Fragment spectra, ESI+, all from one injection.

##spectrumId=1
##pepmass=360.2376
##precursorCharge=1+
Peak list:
67.0547 , 3
69.0702 , 2
81.0701 , 5 C6H9+
83.0857 , 2
93.0699 , 4
95.0856 , 7 C7H11+
97.1012 , 3
105.0336 , 16 C7H5O+
107.0855 , 4
109.1013 , 10 C8H13+
111.0805 , 3
119.0855 , 3
121.0286 , 2
125.0962 , 6 C8H13O+
133.0285 , 17 C8H5O2+
133.1012 , 3
137.0962 , 6 C9H13O+
149.0599 , 100 C9H9O2+
150.0632 , 11
151.1119 , 3
153.0910 , 3
155.1067 , 8 C9H15O2+
163.0755 , 19 C10H11O2+ loss of C8H23NO4
171.1019 , 4 C9H15O3+ loss of C9H19NO3
177.0547 , 16 C10H9O3+ loss of C8H25NO3
179.0703 , 4 C10H11O3+ loss of C8H23NO3
189.1123 , 15 C9H17O4+ loss of C9H17NO2
215.1280 , 2
END
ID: C18H34NO6+; most likely C18H30O6 as [M+NH4]+. No structure assigned. This scan alone may not settle the call. Confidence 0.89. RT = 220 s

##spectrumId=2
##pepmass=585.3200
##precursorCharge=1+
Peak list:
55.0548 , 19 C4H7+
57.0704 , 17 C4H9+
67.0546 , 9 C5H7+
69.0702 , 43 C5H9+
71.0496 , 9 C4H7O+
71.0859 , 9 C5H11+
81.0702 , 17 C6H9+
83.0857 , 34 C6H11+
89.0598 , 100 C4H9O2+
93.0701 , 9 C7H9+
95.0856 , 19 C7H11+
97.1012 , 52 C7H13+
99.0442 , 9 C5H7O2+
107.0855 , 12 C8H11+
109.1013 , 21 C8H13+
111.1169 , 30 C8H15+
123.1168 , 13 C9H15+
125.0962 , 34 C8H13O+
125.1327 , 13 C9H17+
133.0860 , 65 C6H13O3+
153.0912 , 16 C9H13O2+
177.1124 , 23 C8H17O4+
179.1796 , 9 C13H23+
189.1122 , 25 C9H17O4+
197.1899 , 20 C13H25O+
227.1278 , 22
371.2275 , 31
397.2212 , 11
END
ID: Ion formula probably C26H45N6O9+. The call may need more than this one scan. Confidence 0.62. RT = 220 s

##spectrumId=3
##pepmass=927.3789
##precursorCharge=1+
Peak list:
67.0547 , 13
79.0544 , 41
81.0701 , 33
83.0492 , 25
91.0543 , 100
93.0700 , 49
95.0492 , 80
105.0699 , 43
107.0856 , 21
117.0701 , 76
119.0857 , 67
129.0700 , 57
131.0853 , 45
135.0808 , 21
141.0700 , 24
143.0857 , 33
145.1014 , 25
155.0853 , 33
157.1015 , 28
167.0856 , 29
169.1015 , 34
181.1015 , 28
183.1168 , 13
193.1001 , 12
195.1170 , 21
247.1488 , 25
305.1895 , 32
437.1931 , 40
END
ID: Low-mass fragments fit 169.1015 C13H13+, 157.1015 C12H13+, 155.0853 C12H11+, 145.1014 C11H13+, 143.0857 C11H11+, 141.0700 C11H9+, 135.0808 C9H11O+, 131.0853 C10H11+, 129.0700 C10H9+, 119.0857 C9H11+, 117.0701 C9H9+, 107.0856 C8H11+, 105.0699 C8H9+, 93.0700 C7H9+, 91.0543 C7H7+, 81.0701 C6H9+, 79.0544 C6H7+, 67.0547 C5H7+. Possible markers: 91.0543 (benzyl or tropylium). RT = 220 s

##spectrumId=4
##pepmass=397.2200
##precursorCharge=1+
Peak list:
55.0548 , 4 C4H7+
67.0546 , 4 C5H7+
69.0702 , 3 C5H9+
81.0701 , 5 C6H9+
83.0494 , 4 C5H7O+
93.0699 , 5 C7H9+
95.0856 , 5 C7H11+
97.1012 , 4 C7H13+
99.0442 , 11 C5H7O2+
99.0807 , 3 C6H11O+
105.0698 , 4 C8H9+
107.0857 , 6 C8H11+
109.1010 , 5 C8H13+
119.0856 , 30 C9H11+
121.1012 , 4 C9H13+
123.0809 , 3 C8H11O+
125.0962 , 6 C8H13O+
127.1119 , 5 C8H15O+
133.1012 , 12 C10H13+
147.1174 , 5 C11H15+
175.1120 , 6 C12H15O+
189.1126 , 4 C9H17O4+
193.1225 , 9 C12H17O2+
197.0787 , 9 C8H14NaO4+
201.1484 , 6 C11H21O3+ loss of C8H13NaO4
209.1179 , 4 C12H17O3+ loss of C7H17NaO4
209.1537 , 3 C13H21O2+ loss of C6H13NaO5
397.2196 , 100 precursor
END
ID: Ion formula probably C19H34NaO7+. RT = 221 s

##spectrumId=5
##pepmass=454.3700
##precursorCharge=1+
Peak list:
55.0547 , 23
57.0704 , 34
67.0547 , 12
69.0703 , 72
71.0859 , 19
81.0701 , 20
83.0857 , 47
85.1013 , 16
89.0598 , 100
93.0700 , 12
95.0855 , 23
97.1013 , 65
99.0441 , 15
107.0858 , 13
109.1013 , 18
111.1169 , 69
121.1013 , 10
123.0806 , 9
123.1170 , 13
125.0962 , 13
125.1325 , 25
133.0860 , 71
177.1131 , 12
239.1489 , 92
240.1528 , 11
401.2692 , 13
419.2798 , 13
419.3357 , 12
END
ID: Low-mass fragments fit 125.1325 C9H17+, 123.1170 C9H15+, 121.1013 C9H13+, 111.1169 C8H15+, 109.1013 C8H13+, 107.0858 C8H11+, 97.1013 C7H13+, 95.0855 C7H11+, 93.0700 C7H9+, 89.0598 C4H9O2+, 85.1013 C6H13+, 83.0857 C6H11+, 81.0701 C6H9+, 71.0859 C5H11+, 69.0703 C5H9+, 67.0547 C5H7+, 57.0704 C4H9+, 55.0547 C4H7+. Possible markers: 89.0598 (polyethylene glycol unit). RT = 221 s

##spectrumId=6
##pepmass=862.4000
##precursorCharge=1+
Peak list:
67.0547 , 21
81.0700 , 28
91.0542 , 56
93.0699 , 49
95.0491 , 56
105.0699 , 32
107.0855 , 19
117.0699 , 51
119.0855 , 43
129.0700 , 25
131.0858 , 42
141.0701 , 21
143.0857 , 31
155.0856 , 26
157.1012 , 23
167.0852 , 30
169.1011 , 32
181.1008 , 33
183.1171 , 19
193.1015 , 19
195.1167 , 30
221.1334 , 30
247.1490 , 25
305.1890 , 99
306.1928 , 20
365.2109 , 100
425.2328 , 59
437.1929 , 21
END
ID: Low-mass fragments fit 169.1011 C13H13+, 157.1012 C12H13+, 155.0856 C12H11+, 143.0857 C11H11+, 141.0701 C11H9+, 131.0858 C10H11+, 129.0700 C10H9+, 119.0855 C9H11+, 117.0699 C9H9+, 107.0855 C8H11+, 105.0699 C8H9+, 93.0699 C7H9+, 91.0542 C7H7+, 81.0700 C6H9+, 67.0547 C5H7+. Possible markers: 91.0542 (benzyl or tropylium). RT = 221 s

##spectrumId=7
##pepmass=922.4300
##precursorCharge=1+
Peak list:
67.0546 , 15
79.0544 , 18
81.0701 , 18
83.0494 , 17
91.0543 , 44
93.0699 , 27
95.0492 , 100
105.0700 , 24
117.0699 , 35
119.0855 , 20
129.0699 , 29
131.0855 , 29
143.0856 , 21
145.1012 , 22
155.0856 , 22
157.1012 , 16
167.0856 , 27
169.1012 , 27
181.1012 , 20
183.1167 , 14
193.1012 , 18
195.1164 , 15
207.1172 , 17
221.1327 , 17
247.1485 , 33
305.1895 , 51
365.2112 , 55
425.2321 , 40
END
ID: Low-mass fragments fit 169.1012 C13H13+, 157.1012 C12H13+, 155.0856 C12H11+, 145.1012 C11H13+, 143.0856 C11H11+, 131.0855 C10H11+, 129.0699 C10H9+, 119.0855 C9H11+, 117.0699 C9H9+, 105.0700 C8H9+, 93.0699 C7H9+, 91.0543 C7H7+, 81.0701 C6H9+, 79.0544 C6H7+, 67.0546 C5H7+. Possible markers: 91.0543 (benzyl or tropylium). RT = 221 s

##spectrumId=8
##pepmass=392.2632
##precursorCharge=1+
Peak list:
57.0704 , 49 C4H9+
69.0703 , 25 C5H9+
71.0859 , 29 C5H11+
81.0701 , 20 C6H9+
83.0857 , 43 C6H11+
85.1013 , 20 C6H13+
89.0598 , 20 C4H9O2+
95.0856 , 19 C7H11+
97.1013 , 32 C7H13+
109.1012 , 23 C8H13+
111.0806 , 22 C7H11O+
113.0961 , 21 C7H13O+
125.0962 , 36 C8H13O+
127.1118 , 20 C8H15O+
149.0235 , 100 C8H5O3+
157.0861 , 19 C8H13O3+
175.0967 , 29 C8H15O4+
187.1329 , 38 C10H19O3+
189.1123 , 28 C9H17O4+
201.1485 , 96 C11H21O3+ loss of C8H17NO4
213.1119 , 42 C11H17O4+ loss of C8H21NO3
227.1279 , 39
231.1227 , 44 C11H19O5+ loss of C8H19NO2
245.1380 , 18 C12H21O5+ loss of C7H17NO2
351.1831 , 21
357.2278 , 95 C19H33O6+ loss of H2O + NH3
358.2312 , 23
369.1954 , 22
END
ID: Ion formula probably C19H38NO7+. RT = 222 s

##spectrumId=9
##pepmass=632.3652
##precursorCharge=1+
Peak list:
55.0548 , 13 C4H7+
67.0547 , 14 C5H7+
69.0702 , 16 C5H9+
81.0701 , 15 C6H9+
83.0857 , 22 C6H11+
89.0599 , 29 C4H9O2+
93.0701 , 13 C7H9+
95.0856 , 21 C7H11+
97.1012 , 32 C7H13+
107.0856 , 19 C8H11+
109.1013 , 23 C8H13+
111.0808 , 11 C7H11O+
119.0857 , 13 C9H11+
123.0806 , 15 C8H11O+
125.0963 , 50 C8H13O+
133.0859 , 16 C6H13O3+
133.1012 , 23 C10H13+
137.0961 , 32 C9H13O+
151.1116 , 14 C10H15O+
189.1122 , 33 C9H17O4+
213.1115 , 17 C11H17O4+
227.1280 , 100 C12H19O4+
228.1325 , 13
239.1274 , 26 C13H19O4+
241.1433 , 11 C13H21O4+
253.1430 , 19 C14H21O4+
409.2213 , 29 C22H33O7+
427.2330 , 26 C22H35O8+
END
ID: Ion formula probably C31H54NO12+. Confidence 0.56. RT = 223 s

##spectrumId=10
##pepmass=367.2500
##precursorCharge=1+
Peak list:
67.0547 , 9 C5H7+
71.0858 , 17 C5H11+
81.0700 , 13 C6H9+
93.0698 , 9 C7H9+
95.0492 , 8 C6H7O+
95.0856 , 12 C7H11+
97.1012 , 8 C7H13+
99.0441 , 12 C5H7O2+
99.0805 , 14 C6H11O+
107.0855 , 8 C8H11+
109.1012 , 9 C8H13+
113.0598 , 10 C6H9O2+
113.0961 , 21 C7H13O+
125.0960 , 8 C8H13O+
141.0910 , 25 C8H13O2+
149.0599 , 42 C9H9O2+
151.1118 , 29 C10H15O+
152.9948 , 21
162.9791 , 18
163.0755 , 19 C10H11O2+
177.1275 , 22 C12H17O+ loss of C9H18O4
180.9897 , 100
185.1174 , 13 C10H17O3+ loss of C11H18O2
255.0628 , 9
275.2003 , 42 C18H27O2+ loss of C3H8O3
276.2039 , 10
293.2106 , 31 C18H29O3+ loss of C3H6O2
367.2471 , 33 precursor
END
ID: C21H35O5+; most likely C21H34O5 as [M+H]+. No structure assigned. This scan alone may not settle the call. Confidence 0.74. RT = 223 s

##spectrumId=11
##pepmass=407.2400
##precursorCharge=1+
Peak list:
57.0704 , 5 C4H9+
69.0703 , 7 C5H9+
71.0859 , 4 C5H11+
81.0701 , 7 C6H9+
83.0858 , 6 C6H11+
85.0650 , 6 C5H9O+
89.0598 , 9
93.0699 , 3 C7H9+
95.0857 , 9 C7H11+
97.0648 , 3 C6H9O+
97.1012 , 5 C7H13+
99.0804 , 4 C6H11O+
105.0336 , 6 C7H5O+
107.0859 , 4 C8H11+
109.1012 , 10 C8H13+
121.1015 , 4 C9H13+
123.0805 , 5 C8H11O+
123.1168 , 7 C9H15+
125.0961 , 4 C8H13O+
133.0864 , 5
149.1327 , 4 C11H17+
163.0755 , 11 C10H11O2+
179.1792 , 6 C13H23+
195.1227 , 8 C8H19O5+
197.1901 , 27 C13H25O+
355.2843 , 4
389.2307 , 5 C21H34NaO5+ loss of H2O
407.2404 , 100 precursor
END
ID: Ion formula probably C21H36NaO6+. Confidence 0.64. RT = 223 s

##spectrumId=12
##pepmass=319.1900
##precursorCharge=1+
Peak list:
55.0548 , 32 C4H7+
56.0500 , 42
56.0626 , 18
60.0448 , 6
67.0546 , 6 C5H7+
81.0701 , 12 C6H9+
82.0779 , 6
83.0493 , 43 C5H7O+
83.0857 , 18 C6H11+
84.0445 , 100
85.0649 , 8 C5H9O+
86.0602 , 34
89.0234 , 10 C3H5O3+
95.0856 , 7 C7H11+
97.1013 , 9 C7H13+
99.0805 , 10 C6H11O+
107.0855 , 26 C8H11+
109.1012 , 8 C8H13+
112.0883 , 9
115.0390 , 14 C5H7O3+
122.1091 , 38
123.1169 , 99 C9H15+ loss of C10H12O4
124.0758 , 6
124.1202 , 12
125.0961 , 60 C8H13O+ loss of C11H14O3
139.1117 , 9 C9H15O+ loss of C10H12O3
140.1197 , 14
170.1176 , 27
END
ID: Ion formula probably C19H27O4+. This scan alone may not settle the call. Confidence 0.72. RT = 224 s

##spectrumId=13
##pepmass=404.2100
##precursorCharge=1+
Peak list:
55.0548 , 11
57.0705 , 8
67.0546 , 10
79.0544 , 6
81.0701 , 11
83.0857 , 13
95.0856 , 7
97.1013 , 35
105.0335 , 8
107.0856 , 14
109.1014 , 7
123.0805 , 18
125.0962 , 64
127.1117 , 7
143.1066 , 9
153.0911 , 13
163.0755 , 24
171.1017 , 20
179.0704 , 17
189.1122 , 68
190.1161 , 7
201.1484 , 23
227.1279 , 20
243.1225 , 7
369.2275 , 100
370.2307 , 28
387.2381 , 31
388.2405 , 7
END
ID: Low-mass fragments fit 109.1014 C8H13+, 107.0856 C8H11+, 97.1013 C7H13+, 95.0856 C7H11+, 83.0857 C6H11+, 81.0701 C6H9+, 79.0544 C6H7+, 67.0546 C5H7+, 57.0705 C4H9+, 55.0548 C4H7+. RT = 224 s

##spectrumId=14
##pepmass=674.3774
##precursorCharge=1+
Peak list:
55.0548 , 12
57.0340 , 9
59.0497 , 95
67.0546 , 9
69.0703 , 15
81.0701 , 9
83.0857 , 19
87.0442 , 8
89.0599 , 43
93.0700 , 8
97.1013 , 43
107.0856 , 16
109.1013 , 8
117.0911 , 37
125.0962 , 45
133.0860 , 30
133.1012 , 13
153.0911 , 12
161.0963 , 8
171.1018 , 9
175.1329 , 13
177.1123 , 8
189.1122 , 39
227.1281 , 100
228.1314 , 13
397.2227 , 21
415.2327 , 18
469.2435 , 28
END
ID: Low-mass fragments fit 133.1012 C10H13+, 109.1013 C8H13+, 107.0856 C8H11+, 97.1013 C7H13+, 93.0700 C7H9+, 89.0599 C4H9O2+, 87.0442 C4H7O2+, 83.0857 C6H11+, 81.0701 C6H9+, 69.0703 C5H9+, 67.0546 C5H7+, 59.0497 C3H7O+, 57.0340 C3H5O+, 55.0548 C4H7+. Possible markers: 89.0599 (polyethylene glycol unit). RT = 224 s

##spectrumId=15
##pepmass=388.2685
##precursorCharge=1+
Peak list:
55.0185 , 8 C3H3O+
55.0548 , 10 C4H7+
57.0705 , 6 C4H9+
59.0497 , 38 C3H7O+
67.0546 , 7 C5H7+
69.0703 , 6 C5H9+
79.0546 , 4 C6H7+
81.0701 , 12 C6H9+
83.0858 , 11 C6H11+
91.0543 , 16 C7H7+
93.0700 , 100 C7H9+
94.0733 , 6
95.0493 , 8 C6H7O+
95.0856 , 10 C7H11+
97.1014 , 13 C7H13+
99.0442 , 4 C5H7O2+
99.0806 , 4 C6H11O+
107.0856 , 7 C8H11+
109.1014 , 7 C8H13+
111.0806 , 26 C7H11O+
121.1013 , 5 C9H13+
123.0804 , 8 C8H11O+
125.0962 , 19 C8H13O+
153.0916 , 4 C9H13O2+
171.1019 , 4 C9H15O3+
189.1122 , 17 C9H17O4+ loss of C11H21NO2
201.1481 , 6 C11H21O3+ loss of C9H17NO3
369.2275 , 10
END
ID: C20H38NO6+; most likely C20H34O6 as [M+NH4]+. No structure assigned. Confidence 0.84. RT = 225 s

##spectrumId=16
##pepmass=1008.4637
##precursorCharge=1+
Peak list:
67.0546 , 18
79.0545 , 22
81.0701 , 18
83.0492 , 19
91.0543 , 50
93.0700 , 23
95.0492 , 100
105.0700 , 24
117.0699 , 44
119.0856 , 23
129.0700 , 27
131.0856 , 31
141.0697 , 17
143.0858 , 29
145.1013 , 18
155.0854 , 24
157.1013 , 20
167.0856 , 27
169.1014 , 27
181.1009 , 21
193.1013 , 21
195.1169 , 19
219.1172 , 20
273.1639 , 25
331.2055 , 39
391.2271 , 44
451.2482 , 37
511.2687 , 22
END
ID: Low-mass fragments fit 169.1014 C13H13+, 157.1013 C12H13+, 155.0854 C12H11+, 145.1013 C11H13+, 143.0858 C11H11+, 141.0697 C11H9+, 131.0856 C10H11+, 129.0700 C10H9+, 119.0856 C9H11+, 117.0699 C9H9+, 105.0700 C8H9+, 93.0700 C7H9+, 91.0543 C7H7+, 81.0701 C6H9+, 79.0545 C6H7+, 67.0546 C5H7+. Possible markers: 91.0543 (benzyl or tropylium). RT = 225 s

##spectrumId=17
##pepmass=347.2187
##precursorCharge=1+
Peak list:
55.0548 , 38 C4H7+
57.0704 , 46 C4H9+
67.0546 , 42 C5H7+
69.0703 , 51 C5H9+
71.0859 , 40 C5H11+
81.0700 , 77 C6H9+
83.0857 , 57 C6H11+
93.0700 , 42 C7H9+
95.0856 , 100 C7H11+
97.1013 , 48 C7H13+
107.0856 , 42 C8H11+
109.1012 , 59 C8H13+
111.0807 , 36 C7H11O+
113.0962 , 51 C7H13O+
119.0855 , 36 C9H11+
121.1012 , 55 C9H13+
123.1168 , 42 C9H15+
125.0961 , 42 C8H13O+
135.0805 , 33 C9H11O+
135.1166 , 33 C10H15+
137.0961 , 46 C9H13O+
175.0964 , 38 C8H15O4+ loss of C11H17Na
189.1122 , 37 C9H17O4+ loss of C10H15Na
237.2217 , 44 C16H29O+ loss of C3H3NaO3
247.2055 , 39 C17H27O+ loss of C2H5NaO3
293.2105 , 69
313.2362 , 97
347.2209 , 32 precursor
END
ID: C19H32NaO4+; most likely C19H32O4 as [M+Na]+. No structure assigned. This scan alone may not settle the call. Confidence 0.74. RT = 225 s

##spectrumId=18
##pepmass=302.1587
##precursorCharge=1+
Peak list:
55.0548 , 33 C4H7+
56.0500 , 13 C3H6N+
57.0704 , 18 C4H9+
67.0546 , 10 C5H7+
69.0704 , 10 C5H9+
71.0131 , 10 C3H3O2+
71.0859 , 10 C5H11+
81.0702 , 22 C6H9+
82.0780 , 7
83.0493 , 51 C5H7O+
83.0858 , 11 C6H11+
84.0446 , 24 C4H6NO+
89.0234 , 68 C3H5O3+
95.0856 , 17 C7H11+
97.0649 , 11 C6H9O+
97.1014 , 8 C7H13+
99.0805 , 11 C6H11O+
107.0858 , 13 C8H11+ loss of C6H13NO6
109.1013 , 13 C8H13+ loss of C6H11NO6
115.0387 , 8 C5H7O3+ loss of C9H17NO3
122.1093 , 9
123.1169 , 100 C9H15+ loss of C5H9NO6
124.1203 , 9
125.0962 , 16 C8H13O+ loss of C6H11NO5
141.0913 , 9 C8H13O2+ loss of C6H11NO4
143.0704 , 18 C7H11O3+ loss of C7H13NO3
145.0861 , 16 C7H13O3+ loss of C7H11NO3
169.1231 , 7 C10H17O2+ loss of C4H7NO4
END
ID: Ion formula probably C14H24NO6+. This scan alone may not settle the call. Confidence 0.90. RT = 226 s

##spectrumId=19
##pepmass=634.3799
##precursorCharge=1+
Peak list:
55.0547 , 9 C4H7+
67.0546 , 9 C5H7+
69.0702 , 7 C5H9+
81.0701 , 14 C6H9+
83.0857 , 12 C6H11+
93.0698 , 10 C7H9+
97.1013 , 42 C7H13+
107.0856 , 14 C8H11+
109.1010 , 6 C8H13+
121.1012 , 21 C9H13+
125.0962 , 58 C8H13O+
139.1117 , 26 C9H15O+
153.0911 , 18 C9H13O2+
171.1017 , 15 C9H15O3+
189.1121 , 47 C9H17O4+
203.1277 , 27 C10H19O4+
227.1279 , 100 C12H19O4+
228.1312 , 12
241.1435 , 53 C13H21O4+
245.1376 , 9 C12H21O5+
397.2224 , 20 C21H33O7+
411.2377 , 40 C22H35O7+
412.2411 , 9
415.2327 , 24 C21H35O8+
429.2483 , 48 C22H37O8+
430.2518 , 12
581.3346 , 8 C31H49O10+ loss of 2 H2O + NH3
599.3432 , 10 C31H51O11+ loss of H2O + NH3
END
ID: Ion formula probably C31H56NO12+. RT = 226 s

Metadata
Organism or sample type: Homo sapiens
Acquired on: Q Exactive
This injection: extract: ethanol-water (9:1); material: arm skin swab; method: C18 reverse phase, positive ESI, Q Exactive; time: day 2
MassIVE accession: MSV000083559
